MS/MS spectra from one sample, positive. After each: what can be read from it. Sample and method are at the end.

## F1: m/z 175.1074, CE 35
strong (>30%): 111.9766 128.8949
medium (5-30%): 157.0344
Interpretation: Ion formula probably C7H15N2O3+. Some main peaks are unassigned, so the spectrum may be mixed. Retention time: 13.8 min.

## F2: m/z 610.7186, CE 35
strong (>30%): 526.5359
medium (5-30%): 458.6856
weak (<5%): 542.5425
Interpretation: Reads as inorganic or metal-containing ion. (p = 0.65). Retention time: 10.9 min.

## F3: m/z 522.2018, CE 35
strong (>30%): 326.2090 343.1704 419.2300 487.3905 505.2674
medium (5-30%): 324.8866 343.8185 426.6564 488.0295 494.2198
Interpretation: Composition C18H36NO16+; not identified further. A better scan would help confirm this. Some main peaks are unassigned, so the spectrum may be mixed. Retention time: 13.5 min.

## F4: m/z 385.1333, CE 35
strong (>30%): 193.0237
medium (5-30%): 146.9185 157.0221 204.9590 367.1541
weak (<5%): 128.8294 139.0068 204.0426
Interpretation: Composition C14H25O12+; not identified further. This ion alone may not settle the call. Some main peaks are unassigned, so the spectrum may be mixed. Retention time: 13.5 min.

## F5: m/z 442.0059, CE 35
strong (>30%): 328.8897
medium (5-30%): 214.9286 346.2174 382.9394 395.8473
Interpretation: Reads as inorganic or metal-containing ion. (p = 0.65) The spectrum may be mixed. Retention time: 10.1 min.

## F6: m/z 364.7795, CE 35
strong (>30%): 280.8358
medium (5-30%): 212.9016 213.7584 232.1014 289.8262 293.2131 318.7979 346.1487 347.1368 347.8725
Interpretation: Reads as inorganic or metal-containing ion. (p = 0.65). Retention time: 11.6 min.

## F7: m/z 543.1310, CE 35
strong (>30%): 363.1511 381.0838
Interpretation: Composition C21H28NaO15+; not identified further. A better scan would help confirm this. Retention time: 13.5 min.

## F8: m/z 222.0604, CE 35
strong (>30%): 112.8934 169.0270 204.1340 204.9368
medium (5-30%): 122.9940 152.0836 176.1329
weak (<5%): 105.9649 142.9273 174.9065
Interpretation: Ion formula probably C7H12NO7+. A better scan would help confirm this. Some main peaks are unassigned, so the spectrum may be mixed. Retention time: 14.3 min.

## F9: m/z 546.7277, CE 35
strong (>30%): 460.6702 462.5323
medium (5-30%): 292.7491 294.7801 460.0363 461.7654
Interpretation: Reads as inorganic or metal-containing ion. (p = 0.65). Retention time: 11.5 min.

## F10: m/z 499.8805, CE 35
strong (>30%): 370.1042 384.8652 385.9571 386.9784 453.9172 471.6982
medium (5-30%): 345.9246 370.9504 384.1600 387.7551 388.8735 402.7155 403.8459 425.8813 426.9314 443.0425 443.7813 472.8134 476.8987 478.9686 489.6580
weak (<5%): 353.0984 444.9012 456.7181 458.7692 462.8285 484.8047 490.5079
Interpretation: Reads as inorganic or metal-containing ion. (p = 0.65). Retention time: 10.1 min.

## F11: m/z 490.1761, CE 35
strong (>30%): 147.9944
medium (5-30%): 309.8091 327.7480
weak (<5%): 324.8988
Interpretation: Tentative formulas, best first: C21H34NO8P2+ (score 0.17, explains 57%); C20H33N3O7PS+ (score 0.16, explains 57%). Retention time: 13.2 min.

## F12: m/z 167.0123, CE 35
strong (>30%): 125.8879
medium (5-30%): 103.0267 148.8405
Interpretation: Reads as inorganic or metal-containing ion. (p = 0.65). Retention time: 10.5 min.

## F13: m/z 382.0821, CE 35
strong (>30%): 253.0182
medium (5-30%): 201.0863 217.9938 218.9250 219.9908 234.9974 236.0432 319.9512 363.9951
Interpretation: Tentative formulas, best first: C17H15F3N3O2S+ (score 0.24, explains 65%). Retention time: 14.7 min.

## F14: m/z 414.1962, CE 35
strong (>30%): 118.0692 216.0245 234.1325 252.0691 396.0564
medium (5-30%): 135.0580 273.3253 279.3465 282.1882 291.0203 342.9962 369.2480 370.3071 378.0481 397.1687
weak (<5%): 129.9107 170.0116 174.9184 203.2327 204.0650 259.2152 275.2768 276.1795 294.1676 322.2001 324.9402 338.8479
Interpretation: Precursor loses NH3 to 397.1687, C6H12O6 to 234.1325. Retention time: 14.1 min.

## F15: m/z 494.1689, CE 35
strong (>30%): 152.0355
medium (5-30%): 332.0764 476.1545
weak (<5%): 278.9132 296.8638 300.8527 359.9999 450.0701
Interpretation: Unknown. Retention time: 14.9 min.

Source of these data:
Listed for the study as a whole: Petroselinum crispum, blank sample
Instrument: LTQ-FT (Thermo Fisher Scientific)
Sample: tissue: shoot; cultivar: Paramount; organism: Petroselinum crispum
Project: LC-MS analysis of parsley
